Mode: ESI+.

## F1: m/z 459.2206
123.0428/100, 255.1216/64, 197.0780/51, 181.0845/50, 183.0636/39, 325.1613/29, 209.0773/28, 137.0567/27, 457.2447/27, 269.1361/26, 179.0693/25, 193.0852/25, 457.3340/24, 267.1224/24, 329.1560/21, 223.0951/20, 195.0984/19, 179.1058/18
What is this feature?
Not annotated. Elutes at 12.3 min.

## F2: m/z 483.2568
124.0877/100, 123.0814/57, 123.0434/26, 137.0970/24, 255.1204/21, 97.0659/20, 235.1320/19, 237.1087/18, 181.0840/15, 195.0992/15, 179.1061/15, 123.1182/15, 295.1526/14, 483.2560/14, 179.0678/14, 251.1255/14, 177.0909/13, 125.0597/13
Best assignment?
Small ions: 137.0970 C9H13O+, 97.0659 C6H9O+. Candidate ion formulas, none certain: C23H40NaO9+ (score 0.14, explains 96%). Elutes at 11.3 min.

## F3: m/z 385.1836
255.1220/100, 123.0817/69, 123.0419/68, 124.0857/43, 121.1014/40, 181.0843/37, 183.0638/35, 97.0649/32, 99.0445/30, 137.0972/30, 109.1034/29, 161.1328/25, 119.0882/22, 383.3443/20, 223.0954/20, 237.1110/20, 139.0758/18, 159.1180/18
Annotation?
Small ions: 161.1328 C12H17+, 137.0972 C9H13O+, 121.1014 C9H13+, 99.0445 C5H7O2+. Elutes at 11.4 min.

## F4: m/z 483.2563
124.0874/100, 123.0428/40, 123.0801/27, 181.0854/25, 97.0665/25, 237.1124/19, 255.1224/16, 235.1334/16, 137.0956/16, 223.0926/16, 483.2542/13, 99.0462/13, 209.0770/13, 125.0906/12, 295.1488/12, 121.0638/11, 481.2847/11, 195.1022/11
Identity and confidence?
No annotation. Elutes at 11.9 min.

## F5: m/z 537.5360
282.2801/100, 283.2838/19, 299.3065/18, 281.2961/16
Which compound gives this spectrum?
[M+H]+ of C34H68N2O2; a weak lead is N-[2-(hexadecanoylamino)ethyl]hexadecanamide, CCCCCCCCCCCCCCCC(=O)NCCNC(=O)CCCCCCCCCCCCCCC or something close to it. Class: Fatty Acyls. Confidence 0.67. Elutes at 11.8 min.
Ranked candidates for C34H68N2O2 [M+H]+: N-[2-(hexadecanoylamino)ethyl]hexadecanamide, CCCCCCCCCCCCCCCC(=O)NCCNC(=O)CCCCCCCCCCCCCCC, p=0.67; something else, p=0.33
Fragment ions: 299.3065: C18H39N2O+; 282.2801: C18H36NO+; 281.2961: C18H37N2+

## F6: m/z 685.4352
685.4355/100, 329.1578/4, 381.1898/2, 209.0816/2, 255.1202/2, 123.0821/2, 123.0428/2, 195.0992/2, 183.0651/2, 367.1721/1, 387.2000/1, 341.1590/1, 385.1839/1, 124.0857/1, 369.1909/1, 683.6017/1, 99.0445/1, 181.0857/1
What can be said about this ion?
Small ions: 99.0445 C5H7O2+. Elutes at 11.5 min.

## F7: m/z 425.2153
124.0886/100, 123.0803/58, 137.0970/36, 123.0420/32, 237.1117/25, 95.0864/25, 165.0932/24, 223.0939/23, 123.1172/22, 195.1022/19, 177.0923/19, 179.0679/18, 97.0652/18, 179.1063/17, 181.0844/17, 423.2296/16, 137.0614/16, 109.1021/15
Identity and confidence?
Likely formula C20H34O8 ([M+Na]+, ion C20H34NaO8+). This scan alone may not settle the call. Confidence 0.81. Elutes at 11.7 min.
Fragment ions: 223.0939: C10H16NaO4+; 195.1022: C11H15O3+; 181.0844: C8H14NaO3+; 179.1063: C11H15O2+; 179.0679: C8H12NaO3+; 137.0970: C9H13O+; 123.1172: C9H15+; 109.1021: C8H13+; 97.0652: C6H9O+; 95.0864: C7H11+

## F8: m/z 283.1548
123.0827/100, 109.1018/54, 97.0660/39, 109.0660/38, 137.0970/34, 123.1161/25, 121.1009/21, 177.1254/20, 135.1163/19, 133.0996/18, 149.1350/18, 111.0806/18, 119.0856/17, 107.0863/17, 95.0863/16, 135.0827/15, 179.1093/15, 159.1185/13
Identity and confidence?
Tentative composition C15H23O5+. This scan alone may not settle the call. Elutes at 11.2 min.

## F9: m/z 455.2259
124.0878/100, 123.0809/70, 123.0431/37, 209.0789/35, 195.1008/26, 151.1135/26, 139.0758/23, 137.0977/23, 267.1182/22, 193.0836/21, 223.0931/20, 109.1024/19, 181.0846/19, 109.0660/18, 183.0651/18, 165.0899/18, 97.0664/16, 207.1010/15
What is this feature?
Not annotated. Elutes at 11.3 min.

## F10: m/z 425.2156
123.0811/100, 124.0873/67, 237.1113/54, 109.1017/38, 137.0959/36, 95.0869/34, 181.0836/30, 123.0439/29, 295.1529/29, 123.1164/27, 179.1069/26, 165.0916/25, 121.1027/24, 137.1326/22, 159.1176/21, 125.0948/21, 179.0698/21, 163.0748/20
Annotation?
Likely formula C20H34O8 ([M+Na]+, ion C20H34NaO8+). This scan alone may not settle the call. Confidence 0.77. Elutes at 11.2 min.
Fragment ions: 181.0836: C8H14NaO3+; 179.1069: C11H15O2+; 179.0698: C10H11O3+; 165.0916: C10H13O2+; 163.0748: C10H11O2+; 159.1176: C12H15+; 137.1326: C10H17+; 137.0959: C9H13O+; 125.0948: C6H14NaO+; 123.1164: C9H15+; 109.1017: C8H13+

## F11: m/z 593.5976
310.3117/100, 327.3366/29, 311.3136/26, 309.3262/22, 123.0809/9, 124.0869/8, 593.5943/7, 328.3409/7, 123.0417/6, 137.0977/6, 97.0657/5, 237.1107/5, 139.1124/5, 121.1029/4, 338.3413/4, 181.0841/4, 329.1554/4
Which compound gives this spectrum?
[M+H]+ of C38H76N2O2; probably CCCCCCCCCCCCCCCCCC(=O)NCCNC(=O)CCCCCCCCCCCCCCCCC or a near isomer. Class: Fatty Acyls. Confidence 0.71. Elutes at 11.4 min.
Ranked candidates for C38H76N2O2 [M+H]+: CCCCCCCCCCCCCCCCCC(=O)NCCNC(=O)CCCCCCCCCCCCCCCCC, p=0.71; something else, p=0.29
Fragment ions: 593.5943: precursor; 338.3413: C22H44NO+; 327.3366: C20H43N2O+; 310.3117: C20H40NO+; 309.3262: C20H41N2+; 139.1124: C9H15O+; 97.0657: C6H9O+

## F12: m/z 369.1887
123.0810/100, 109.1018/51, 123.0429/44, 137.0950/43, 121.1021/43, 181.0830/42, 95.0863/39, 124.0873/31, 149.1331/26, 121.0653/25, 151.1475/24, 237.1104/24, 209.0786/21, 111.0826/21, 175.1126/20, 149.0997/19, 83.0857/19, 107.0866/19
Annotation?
Tentative composition C17H30NaO7+. Another ion of the same compound would help confirm this. Confidence 0.52. Elutes at 11.2 min.
Fragment ions: 181.0830: C8H14NaO3+; 175.1126: C12H15O+; 151.1475: C11H19+; 149.1331: C11H17+; 137.0950: C9H13O+; 121.1021: C9H13+; 121.0653: C8H9O+; 109.1018: C8H13+; 107.0866: C8H11+; 95.0863: C7H11+; 83.0857: C6H11+

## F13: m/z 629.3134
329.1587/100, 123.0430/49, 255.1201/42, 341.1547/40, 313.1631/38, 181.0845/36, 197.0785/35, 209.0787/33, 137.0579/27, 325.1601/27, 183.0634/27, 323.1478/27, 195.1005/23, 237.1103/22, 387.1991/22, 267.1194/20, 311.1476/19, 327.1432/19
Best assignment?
Candidate ion formulas, none certain: C29H50NaO13+ (score 0.13, explains 100%). Elutes at 12.3 min.

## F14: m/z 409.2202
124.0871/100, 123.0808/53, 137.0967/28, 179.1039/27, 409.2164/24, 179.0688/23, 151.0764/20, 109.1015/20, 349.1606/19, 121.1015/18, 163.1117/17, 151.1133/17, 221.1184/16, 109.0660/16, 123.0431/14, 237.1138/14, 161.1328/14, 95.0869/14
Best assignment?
Small ions: 161.1328 C12H17+, 151.0764 C9H11O2+, 137.0967 C9H13O+, 121.1015 C9H13+, 109.1015 C8H13+. Candidate ion formulas, none certain: C20H34NaO7+ (score 0.14, explains 83%). Elutes at 11.5 min.

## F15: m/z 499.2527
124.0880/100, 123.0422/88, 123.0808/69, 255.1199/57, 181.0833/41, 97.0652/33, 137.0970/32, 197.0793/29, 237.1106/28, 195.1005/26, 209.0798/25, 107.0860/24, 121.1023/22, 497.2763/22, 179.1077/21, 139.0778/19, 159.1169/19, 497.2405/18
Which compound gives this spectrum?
Tentative composition C23H40NaO10+. Confidence 0.56. Elutes at 11.7 min.
Fragment ions: 195.1005: C11H15O3+; 181.0833: C8H14NaO3+; 179.1077: C11H15O2+; 159.1169: C12H15+; 137.0970: C9H13O+; 107.0860: C8H11+; 97.0652: C6H9O+

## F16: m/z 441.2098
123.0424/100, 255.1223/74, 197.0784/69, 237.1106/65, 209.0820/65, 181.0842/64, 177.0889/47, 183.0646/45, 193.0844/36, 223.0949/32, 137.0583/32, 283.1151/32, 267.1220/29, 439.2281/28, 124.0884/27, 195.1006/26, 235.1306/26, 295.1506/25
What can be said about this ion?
Likely formula C20H34O9 ([M+Na]+, ion C20H34NaO9+). This scan alone may not settle the call. Confidence 0.70. Elutes at 12.3 min.
Fragment ions: 295.1506: C14H24NaO5+; 283.1151: C12H20NaO6+; 235.1306: C12H20NaO3+; 195.1006: C11H15O3+; 183.0646: C9H11O4+; 181.0842: C8H14NaO3+; 177.0889: C9H14NaO2+

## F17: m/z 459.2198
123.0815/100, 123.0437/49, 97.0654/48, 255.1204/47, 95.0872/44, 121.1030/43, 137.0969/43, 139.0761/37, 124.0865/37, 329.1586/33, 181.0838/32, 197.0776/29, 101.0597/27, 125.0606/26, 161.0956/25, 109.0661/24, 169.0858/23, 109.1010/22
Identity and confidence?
Small ions: 137.0969 C9H13O+, 125.0606 C7H9O2+, 109.1010 C8H13+, 97.0654 C6H9O+. Elutes at 11.3 min.

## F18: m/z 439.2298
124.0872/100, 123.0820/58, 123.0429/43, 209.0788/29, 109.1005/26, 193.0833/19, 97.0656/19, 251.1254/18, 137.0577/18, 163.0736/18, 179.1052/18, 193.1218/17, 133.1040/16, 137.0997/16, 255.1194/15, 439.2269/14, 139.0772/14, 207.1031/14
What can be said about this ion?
Small ions: 109.1005 C8H13+, 97.0656 C6H9O+. Elutes at 11.6 min.

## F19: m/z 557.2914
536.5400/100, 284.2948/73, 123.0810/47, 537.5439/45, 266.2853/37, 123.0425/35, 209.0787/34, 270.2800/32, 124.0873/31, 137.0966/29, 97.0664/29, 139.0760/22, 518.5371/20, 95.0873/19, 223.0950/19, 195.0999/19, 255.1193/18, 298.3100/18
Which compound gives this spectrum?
Small ions: 137.0966 C9H13O+. Elutes at 11.7 min.

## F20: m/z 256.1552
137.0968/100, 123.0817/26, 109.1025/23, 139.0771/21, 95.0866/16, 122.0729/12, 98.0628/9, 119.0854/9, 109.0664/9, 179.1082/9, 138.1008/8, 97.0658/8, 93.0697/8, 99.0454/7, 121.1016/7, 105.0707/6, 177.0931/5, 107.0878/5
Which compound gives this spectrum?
Tentative composition C13H22NO4+. Another ion of the same compound would help confirm this. Confidence 0.78. Elutes at 11.3 min.
Fragment ions: 137.0968: C9H13O+; 122.0729: C8H10O+•; 121.1016: C9H13+; 119.0854: C9H11+; 105.0707: C8H9+; 97.0658: C6H9O+; 95.0866: C7H11+; 93.0697: C7H9+

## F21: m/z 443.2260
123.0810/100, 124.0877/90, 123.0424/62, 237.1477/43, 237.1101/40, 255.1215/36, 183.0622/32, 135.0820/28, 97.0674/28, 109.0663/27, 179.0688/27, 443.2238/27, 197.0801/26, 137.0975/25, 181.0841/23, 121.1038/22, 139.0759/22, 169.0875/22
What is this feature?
No confident match or formula. Elutes at 11.4 min.

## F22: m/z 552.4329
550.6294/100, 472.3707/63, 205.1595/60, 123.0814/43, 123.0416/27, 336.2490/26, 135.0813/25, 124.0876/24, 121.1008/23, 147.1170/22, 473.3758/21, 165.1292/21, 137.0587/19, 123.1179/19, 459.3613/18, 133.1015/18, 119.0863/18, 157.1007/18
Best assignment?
Small ions: 157.1007 C12H13+, 147.1170 C11H15+, 135.0813 C9H11O+, 133.1015 C10H13+, 123.1179 C9H15+, 121.1008 C9H13+, 119.0863 C9H11+. Elutes at 11.8 min.

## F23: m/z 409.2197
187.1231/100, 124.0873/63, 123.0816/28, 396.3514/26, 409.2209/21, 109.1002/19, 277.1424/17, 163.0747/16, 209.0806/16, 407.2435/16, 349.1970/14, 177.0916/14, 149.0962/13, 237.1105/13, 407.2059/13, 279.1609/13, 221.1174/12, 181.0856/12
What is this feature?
Tentative composition C20H34NaO7+. The call may need more than this one scan. Confidence 0.70. Elutes at 12.0 min.
Fragment ions: 409.2209: precursor; 349.1970: C18H30NaO5+ (C2H4O2 lost); 279.1609: C16H23O4+; 277.1424: C14H22NaO4+; 221.1174: C13H17O3+; 181.0856: C10H13O3+; 177.0916: C11H13O2+; 163.0747: C10H11O2+; 149.0962: C10H13O+; 109.1002: C8H13+

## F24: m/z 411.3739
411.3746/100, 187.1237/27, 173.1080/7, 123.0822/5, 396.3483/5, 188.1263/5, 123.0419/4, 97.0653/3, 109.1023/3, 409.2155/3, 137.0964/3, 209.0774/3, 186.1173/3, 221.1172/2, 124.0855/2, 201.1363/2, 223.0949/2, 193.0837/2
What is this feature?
Tentative composition C28H47N2+. Confidence 0.57. Elutes at 11.8 min.
Fragment ions: 411.3746: precursor; 396.3483: C27H44N2+•; 187.1237: C12H15N2+; 173.1080: C11H13N2+

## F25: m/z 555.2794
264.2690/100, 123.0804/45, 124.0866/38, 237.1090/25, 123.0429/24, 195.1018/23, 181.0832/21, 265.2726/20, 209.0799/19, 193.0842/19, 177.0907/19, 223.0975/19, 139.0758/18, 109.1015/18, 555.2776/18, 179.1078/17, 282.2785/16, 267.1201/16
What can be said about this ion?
Small ions: 109.1015 C8H13+. Elutes at 11.4 min.

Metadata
Species named by the depositors: Homo sapiens
Acquired on: maXis
Extract: ethanol
Method: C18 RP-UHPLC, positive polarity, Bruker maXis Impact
Study: CIAO C18-LC-MS/MS Positive Polarity
Tags: fecal, plasma, food
